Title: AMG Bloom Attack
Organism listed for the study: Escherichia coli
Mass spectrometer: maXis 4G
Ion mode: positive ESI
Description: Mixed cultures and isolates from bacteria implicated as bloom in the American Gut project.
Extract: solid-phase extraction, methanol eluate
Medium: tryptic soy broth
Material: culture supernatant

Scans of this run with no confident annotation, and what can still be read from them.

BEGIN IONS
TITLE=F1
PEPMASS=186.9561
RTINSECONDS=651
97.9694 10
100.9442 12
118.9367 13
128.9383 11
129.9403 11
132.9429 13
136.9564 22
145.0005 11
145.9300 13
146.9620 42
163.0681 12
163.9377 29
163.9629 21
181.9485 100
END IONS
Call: Ion formula probably C4H5Cl2O4+. A better scan would help confirm this. Much of the strong signal is not assigned to this ion.

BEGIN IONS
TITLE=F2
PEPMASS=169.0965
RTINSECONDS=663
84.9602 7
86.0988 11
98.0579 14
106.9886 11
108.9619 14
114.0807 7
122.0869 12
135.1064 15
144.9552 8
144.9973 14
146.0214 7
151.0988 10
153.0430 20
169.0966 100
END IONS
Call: Ion formula probably C8H13N2O2+. A better scan would help confirm this.

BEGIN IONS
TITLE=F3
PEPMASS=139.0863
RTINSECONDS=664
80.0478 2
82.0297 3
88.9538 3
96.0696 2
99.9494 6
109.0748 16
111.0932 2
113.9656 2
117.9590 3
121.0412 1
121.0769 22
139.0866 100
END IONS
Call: Likely formula C7H10N2O ([M+H]+, ion C7H11N2O+).
Peak assignments: 80.0478 = C5H6N+ (C2H5NO lost) | 82.0297 = C4H4NO+ (C3H7N lost) | 109.0748 = C6H9N2+ (CH2O lost) | 121.0769 = C7H9N2+ (H2O lost) | 139.0866 = C7H11N2O+ (precursor)
Ranked candidates for C7H10N2O [M+H]+: (5-cyclopropyl-1H-imidazol-2-yl)methanol, OCc1ncc(C2CC2)[nH]1 (0.28) | 3-(2-methyl-1H-imidazol-5-yl)prop-2-en-1-ol, Cc1ncc(C=CCO)[nH]1 (0.07) | CCc1cncc(CO)n1 (in silico) (0.05) | other (0.60)

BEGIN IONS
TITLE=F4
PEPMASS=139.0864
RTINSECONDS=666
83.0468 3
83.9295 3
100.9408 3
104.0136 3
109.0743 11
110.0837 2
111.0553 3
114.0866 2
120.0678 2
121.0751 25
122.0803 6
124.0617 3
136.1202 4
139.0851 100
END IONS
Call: Likely formula C7H10N2O ([M+H]+, ion C7H11N2O+).
Peak assignments: 109.0743 = C6H9N2+ (CH2O lost) | 111.0553 = C5H7N2O+ (C2H4 lost) | 121.0751 = C7H9N2+ (H2O lost) | 139.0851 = C7H11N2O+ (precursor)
Ranked candidates for C7H10N2O [M+H]+: 2-(3-methylpyrazin-2-yl)ethanol, Cc1nccnc1CCO (0.15) | 2-(6-methylpyrazin-2-yl)ethanol, Cc1cncc(CCO)n1 (0.15) | 2-(5-methylpyrazin-2-yl)ethanol, Cc1cnc(CCO)cn1 (0.05) | 3-(2-methyl-1H-imidazol-5-yl)prop-2-en-1-ol, Cc1ncc(C=CCO)[nH]1 (0.03) | other (0.62)

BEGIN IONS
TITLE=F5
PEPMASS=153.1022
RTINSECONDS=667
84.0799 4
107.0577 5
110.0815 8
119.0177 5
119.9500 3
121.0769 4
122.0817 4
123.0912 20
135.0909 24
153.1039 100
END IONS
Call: Losses from the precursor: H2O to 135.0909, CH2O to 123.0912. Fragments with one fitting formula: 84.0799 C5H10N+.

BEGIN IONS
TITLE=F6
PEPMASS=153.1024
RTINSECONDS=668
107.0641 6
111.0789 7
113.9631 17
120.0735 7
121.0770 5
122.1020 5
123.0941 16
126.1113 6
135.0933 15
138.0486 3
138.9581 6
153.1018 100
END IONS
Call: The ion is C8H13N2O+. A better scan would help confirm this.

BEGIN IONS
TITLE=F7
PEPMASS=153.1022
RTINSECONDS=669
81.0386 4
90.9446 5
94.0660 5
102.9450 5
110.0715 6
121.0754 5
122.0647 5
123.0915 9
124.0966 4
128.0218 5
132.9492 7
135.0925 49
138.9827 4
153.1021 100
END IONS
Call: Likely formula C8H12N2O ([M+H]+, ion C8H13N2O+).
Peak assignments: 94.0660 = C6H8N+ (C2H5NO lost) | 121.0754 = C7H9N2+ (CH4O lost) | 123.0915 = C7H11N2+ (CH2O lost) | 135.0925 = C8H11N2+ (H2O lost) | 153.1021 = C8H13N2O+ (precursor)
Ranked candidates for C8H12N2O [M+H]+: (5-amino-4,6-dimethyl-2-pyridinyl)methanol, Cc1cc(CO)nc(C)c1N (0.09) | CCc1ncc(CO)nc1C (in silico) (0.04) | CCc1cnc(CO)c(C)n1 (in silico) (0.04) | other (0.83)

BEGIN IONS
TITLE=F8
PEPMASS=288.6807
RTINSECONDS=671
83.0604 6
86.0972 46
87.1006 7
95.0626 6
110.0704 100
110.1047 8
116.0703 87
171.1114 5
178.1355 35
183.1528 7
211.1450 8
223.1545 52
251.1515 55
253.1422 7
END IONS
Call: Fragments with one fitting formula: 86.0972 C5H12N+, 83.0604 C4H7N2+.

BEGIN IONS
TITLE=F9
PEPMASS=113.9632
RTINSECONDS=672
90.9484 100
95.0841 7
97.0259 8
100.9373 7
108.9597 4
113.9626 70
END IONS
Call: Reads as iron adduct ion (FeC2H4NO+). A better scan would help confirm this.

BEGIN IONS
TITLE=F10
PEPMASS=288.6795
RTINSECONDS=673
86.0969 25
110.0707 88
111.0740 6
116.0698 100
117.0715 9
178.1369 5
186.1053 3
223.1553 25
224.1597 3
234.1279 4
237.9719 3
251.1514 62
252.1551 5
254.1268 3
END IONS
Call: Fragments with one fitting formula: 86.0969 C5H12N+.

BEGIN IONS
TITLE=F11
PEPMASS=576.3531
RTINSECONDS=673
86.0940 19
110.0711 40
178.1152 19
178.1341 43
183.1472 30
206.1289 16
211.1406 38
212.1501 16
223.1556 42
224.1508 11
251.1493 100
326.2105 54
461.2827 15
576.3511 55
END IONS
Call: Ion formula probably C28H46N7O6+.
Peak assignments: 110.0711 = C5H8N3+ | 178.1341 = C10H16N3+ | 206.1289 = C11H16N3O+ | 211.1406 = C6H19N4O4+ | 212.1501 = C9H18N5O+ | 461.2827 = C23H37N6O4+ | 576.3511 = C28H46N7O6+ (precursor)
Ranked candidates for C28H45N7O6 [M+H]+: CC(C)CC(NC(=O)C1CCCN1C(=O)C(CC(C)C)NC(=O)C(N)Cc1cnc[nH]1)C(=O)N1CCCC1C(=O)O (0.16) | CC(C)CC(N)C(=O)NC(Cc1cnc[nH]1)C(=O)N1CCCC1C(=O)NC(CC(C)C)C(=O)N1CCCC1C(=O)O (in silico) (0.08) | other (0.76)

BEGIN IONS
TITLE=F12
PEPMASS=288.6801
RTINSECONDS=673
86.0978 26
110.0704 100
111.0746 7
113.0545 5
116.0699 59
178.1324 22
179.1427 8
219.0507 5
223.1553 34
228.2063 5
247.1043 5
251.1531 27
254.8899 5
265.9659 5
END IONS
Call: Fragments with one fitting formula: 86.0978 C5H12N+.

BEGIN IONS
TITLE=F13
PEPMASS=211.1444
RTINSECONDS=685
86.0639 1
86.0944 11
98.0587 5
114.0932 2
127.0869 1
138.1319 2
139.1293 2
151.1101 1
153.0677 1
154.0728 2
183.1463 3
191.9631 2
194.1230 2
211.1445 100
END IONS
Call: The ion is C11H19N2O2+.

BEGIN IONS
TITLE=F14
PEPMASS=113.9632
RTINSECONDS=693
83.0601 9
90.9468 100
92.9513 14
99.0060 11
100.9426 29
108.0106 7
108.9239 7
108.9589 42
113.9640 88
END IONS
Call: Reads as inorganic or metal-containing ion.

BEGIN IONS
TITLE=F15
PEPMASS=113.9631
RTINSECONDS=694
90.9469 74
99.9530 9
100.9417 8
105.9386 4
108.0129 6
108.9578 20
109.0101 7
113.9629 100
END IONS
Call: Reads as inorganic or metal-containing ion.
